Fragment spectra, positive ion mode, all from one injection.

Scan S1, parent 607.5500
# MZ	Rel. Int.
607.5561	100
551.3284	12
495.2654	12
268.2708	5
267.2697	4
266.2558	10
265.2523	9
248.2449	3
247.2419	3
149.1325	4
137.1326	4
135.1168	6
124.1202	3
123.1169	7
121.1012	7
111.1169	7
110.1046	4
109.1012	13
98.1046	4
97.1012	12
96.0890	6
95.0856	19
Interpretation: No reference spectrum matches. Formula: undetermined. Fragments with one fitting formula: 109.1012 C8H13+, 97.1012 C7H13+, 95.0856 C7H11+. RT 55.0 min.

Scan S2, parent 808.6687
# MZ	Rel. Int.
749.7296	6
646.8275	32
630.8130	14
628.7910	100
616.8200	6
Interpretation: Ion formula C48H90NO8+; adduct and structure open. This scan alone may not settle the call. Much of the strong signal is not assigned to this ion. RT 61.3 min.

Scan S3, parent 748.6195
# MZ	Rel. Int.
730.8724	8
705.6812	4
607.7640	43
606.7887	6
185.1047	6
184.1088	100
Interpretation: Tentatively the lipid PC O-34:0 (C42H86NO7P, [M+H]+). (p = 0.51). RT 62.5 min.

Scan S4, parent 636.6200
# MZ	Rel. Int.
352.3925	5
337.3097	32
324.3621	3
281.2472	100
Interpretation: Tentative composition C41H80NO3+. The selected precursor is its M+2 isotope peak. (p = 0.50). RT 63.4 min.

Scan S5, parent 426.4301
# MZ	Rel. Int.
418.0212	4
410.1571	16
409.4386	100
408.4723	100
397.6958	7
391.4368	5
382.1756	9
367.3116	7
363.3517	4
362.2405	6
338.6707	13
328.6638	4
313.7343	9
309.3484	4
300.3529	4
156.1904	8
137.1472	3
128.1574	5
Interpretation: Ion formula C27H56NO2+; adduct and structure open. This scan alone may not settle the call. Much of the strong signal is not assigned to this ion. RT 63.6 min.

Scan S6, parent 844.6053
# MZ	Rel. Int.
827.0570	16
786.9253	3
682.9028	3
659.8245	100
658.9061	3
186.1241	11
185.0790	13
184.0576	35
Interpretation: Ion formula C46H87NO10P+; adduct and structure open. This scan alone may not settle the call. Much of the strong signal is not assigned to this ion. RT 63.8 min.

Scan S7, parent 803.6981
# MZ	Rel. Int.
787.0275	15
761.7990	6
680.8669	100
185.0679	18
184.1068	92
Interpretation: Tentative composition C46H96N2O6P+. Much of the strong signal is not assigned to this ion. RT 63.8 min.

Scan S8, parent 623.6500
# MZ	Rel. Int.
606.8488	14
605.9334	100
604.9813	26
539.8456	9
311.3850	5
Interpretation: Reads as inorganic or metal-containing ion. (p = 0.65). RT 65.1 min.

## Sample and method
Source: Homo sapiens
MS platform: LTQ Orbitrap Velos
Preparation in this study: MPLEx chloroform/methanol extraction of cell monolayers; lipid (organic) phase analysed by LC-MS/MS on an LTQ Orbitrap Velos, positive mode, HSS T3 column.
Run details: method: lipidomics LC-MS/MS positive mode, HSS T3 column, LTQ Orbitrap Velos; material: primary human airway epithelial cells; treatment: mock infection; time: 0 h
Dataset: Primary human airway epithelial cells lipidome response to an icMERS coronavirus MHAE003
